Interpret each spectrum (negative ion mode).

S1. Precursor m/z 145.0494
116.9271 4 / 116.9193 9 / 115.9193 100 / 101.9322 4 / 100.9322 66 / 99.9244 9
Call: Reads as inorganic or metal-containing ion. The spectrum may be mixed. RT = 165 s CE 21.5.

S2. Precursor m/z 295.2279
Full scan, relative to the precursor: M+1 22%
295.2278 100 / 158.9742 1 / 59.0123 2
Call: Ion formula probably C18H31O3-. A better scan would help confirm this. RT = 172 s CE 21.5.

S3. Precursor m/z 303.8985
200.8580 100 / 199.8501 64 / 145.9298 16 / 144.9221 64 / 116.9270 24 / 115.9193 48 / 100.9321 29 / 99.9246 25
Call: Reads as inorganic or metal-containing ion. RT = 166 s CE 21.5.

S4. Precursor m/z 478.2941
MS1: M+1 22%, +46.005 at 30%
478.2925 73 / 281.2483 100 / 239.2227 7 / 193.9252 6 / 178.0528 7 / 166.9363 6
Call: Ion C23H45NO7P-, likely [M-H]- of C23H46NO7P; structure open. Likely class: Glycerophospholipids. RT = 175 s CE 21.5.
Assigned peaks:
- 281.2483 = C18H33O2- (loss of C5H12NO5P)
- 478.2925 = C23H45NO7P- precursor

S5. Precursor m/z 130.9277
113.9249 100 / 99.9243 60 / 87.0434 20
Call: Reads as inorganic or metal-containing ion. RT = 169 s CE 21.5.

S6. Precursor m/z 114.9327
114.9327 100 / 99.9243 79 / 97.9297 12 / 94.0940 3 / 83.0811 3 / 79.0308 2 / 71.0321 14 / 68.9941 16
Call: Reads as inorganic or metal-containing ion. A better scan would help confirm this. RT = 167 s CE 21.5.

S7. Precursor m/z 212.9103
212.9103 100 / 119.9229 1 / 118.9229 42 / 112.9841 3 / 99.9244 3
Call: Reads as inorganic or metal-containing ion. RT = 166 s CE 21.5.

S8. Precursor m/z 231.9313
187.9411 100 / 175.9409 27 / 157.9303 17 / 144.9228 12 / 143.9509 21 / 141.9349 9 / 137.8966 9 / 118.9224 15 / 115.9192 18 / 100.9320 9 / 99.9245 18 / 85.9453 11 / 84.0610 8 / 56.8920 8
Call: Reads as inorganic or metal-containing ion. RT = 168 s CE 21.5.

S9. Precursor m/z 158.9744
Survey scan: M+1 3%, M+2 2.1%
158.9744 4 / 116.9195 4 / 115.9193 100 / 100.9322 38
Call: Reads as inorganic or metal-containing ion. RT = 174 s CE 21.5.

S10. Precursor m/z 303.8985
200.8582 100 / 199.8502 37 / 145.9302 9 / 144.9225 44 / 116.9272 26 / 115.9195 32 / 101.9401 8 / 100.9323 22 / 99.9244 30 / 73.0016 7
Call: Reads as inorganic or metal-containing ion. RT = 177 s CE 21.5.

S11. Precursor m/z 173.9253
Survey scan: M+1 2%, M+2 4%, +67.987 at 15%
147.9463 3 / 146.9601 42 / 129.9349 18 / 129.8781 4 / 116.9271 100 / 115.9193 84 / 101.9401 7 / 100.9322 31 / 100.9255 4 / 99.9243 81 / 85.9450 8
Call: Reads as inorganic or metal-containing ion. RT = 176 s CE 21.5.

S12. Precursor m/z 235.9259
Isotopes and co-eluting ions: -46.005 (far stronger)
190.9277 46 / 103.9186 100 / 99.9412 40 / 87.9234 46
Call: Reads as inorganic or metal-containing ion. RT = 168 s CE 21.5.

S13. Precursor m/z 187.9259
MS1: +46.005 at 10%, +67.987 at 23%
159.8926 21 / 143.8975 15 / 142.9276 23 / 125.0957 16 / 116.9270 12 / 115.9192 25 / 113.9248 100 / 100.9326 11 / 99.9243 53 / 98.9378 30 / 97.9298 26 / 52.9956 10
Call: Reads as inorganic or metal-containing ion. RT = 164 s CE 21.5.

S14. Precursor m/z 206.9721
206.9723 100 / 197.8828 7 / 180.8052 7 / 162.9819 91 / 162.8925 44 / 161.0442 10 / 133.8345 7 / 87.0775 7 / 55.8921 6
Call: Reads as inorganic or metal-containing ion. RT = 173 s CE 21.5.

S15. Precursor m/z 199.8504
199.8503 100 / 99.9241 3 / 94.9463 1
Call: Reads as inorganic or metal-containing ion. A better scan would help confirm this. RT = 177 s CE 21.5.

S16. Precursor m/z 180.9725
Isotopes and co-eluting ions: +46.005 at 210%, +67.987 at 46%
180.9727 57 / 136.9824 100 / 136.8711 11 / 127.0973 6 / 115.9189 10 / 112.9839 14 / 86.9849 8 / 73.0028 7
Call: Reads as inorganic or metal-containing ion. RT = 173 s CE 21.5.

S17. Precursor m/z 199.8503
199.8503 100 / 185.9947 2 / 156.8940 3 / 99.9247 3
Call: Reads as inorganic or metal-containing ion. A better scan would help confirm this. RT = 167 s CE 21.5.

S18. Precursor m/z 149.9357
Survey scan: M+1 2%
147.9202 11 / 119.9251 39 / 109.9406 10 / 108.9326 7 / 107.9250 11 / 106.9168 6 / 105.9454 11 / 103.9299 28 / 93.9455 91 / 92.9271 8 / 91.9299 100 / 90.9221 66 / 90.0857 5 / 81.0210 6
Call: Reads as inorganic or metal-containing ion. RT = 171 s CE 21.5.

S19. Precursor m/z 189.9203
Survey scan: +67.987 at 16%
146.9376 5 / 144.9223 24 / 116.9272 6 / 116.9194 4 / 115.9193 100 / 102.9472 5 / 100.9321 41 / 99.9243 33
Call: Reads as inorganic or metal-containing ion. RT = 174 s CE 21.5.

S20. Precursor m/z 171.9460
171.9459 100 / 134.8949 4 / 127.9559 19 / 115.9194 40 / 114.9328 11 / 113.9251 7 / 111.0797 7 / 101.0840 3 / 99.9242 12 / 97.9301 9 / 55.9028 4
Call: Reads as inorganic or metal-containing ion. RT = 175 s CE 21.5.

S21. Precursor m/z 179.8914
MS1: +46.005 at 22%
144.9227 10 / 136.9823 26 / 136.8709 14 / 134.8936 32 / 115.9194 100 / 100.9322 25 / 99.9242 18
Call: Reads as inorganic or metal-containing ion. RT = 170 s CE 21.5.

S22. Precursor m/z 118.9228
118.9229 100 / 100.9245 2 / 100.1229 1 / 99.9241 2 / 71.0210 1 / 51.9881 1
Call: Reads as inorganic or metal-containing ion. A better scan would help confirm this. RT = 171 s CE 21.5.

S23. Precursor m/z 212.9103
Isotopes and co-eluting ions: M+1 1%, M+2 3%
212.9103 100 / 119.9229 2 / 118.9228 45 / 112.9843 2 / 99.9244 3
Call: Reads as inorganic or metal-containing ion. RT = 176 s CE 21.5.

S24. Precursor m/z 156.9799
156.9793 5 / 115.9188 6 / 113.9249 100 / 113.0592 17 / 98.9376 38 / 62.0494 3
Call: Reads as inorganic or metal-containing ion. RT = 177 s CE 21.5.

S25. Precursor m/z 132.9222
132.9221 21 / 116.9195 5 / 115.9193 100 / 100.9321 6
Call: Reads as inorganic or metal-containing ion. A better scan would help confirm this. RT = 173 s CE 21.5.

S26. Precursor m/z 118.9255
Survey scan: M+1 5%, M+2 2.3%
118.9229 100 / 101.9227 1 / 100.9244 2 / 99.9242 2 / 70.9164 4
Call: Reads as inorganic or metal-containing ion. RT = 168 s CE 21.5.

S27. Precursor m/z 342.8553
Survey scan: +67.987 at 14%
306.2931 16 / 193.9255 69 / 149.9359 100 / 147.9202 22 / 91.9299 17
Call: Reads as inorganic or metal-containing ion. RT = 168 s CE 21.5.

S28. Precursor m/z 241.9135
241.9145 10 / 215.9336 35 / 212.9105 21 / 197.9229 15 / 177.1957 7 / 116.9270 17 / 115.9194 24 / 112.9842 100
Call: Reads as inorganic or metal-containing ion. RT = 170 s CE 21.5.

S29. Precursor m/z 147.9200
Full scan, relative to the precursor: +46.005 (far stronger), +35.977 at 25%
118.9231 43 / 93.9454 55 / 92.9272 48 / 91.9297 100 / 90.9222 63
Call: Reads as inorganic or metal-containing ion. RT = 171 s CE 21.5.

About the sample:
Organism or sample type: Solanum lycopersicum
Mass spectrometer: Thermo Q Exactive Plus Orbitrap
Treatment: hypoxia (48 h waterlogging)
Material: roots
Strain: Moneymaker
Method: C30 reversed phase, negative mode
Extract: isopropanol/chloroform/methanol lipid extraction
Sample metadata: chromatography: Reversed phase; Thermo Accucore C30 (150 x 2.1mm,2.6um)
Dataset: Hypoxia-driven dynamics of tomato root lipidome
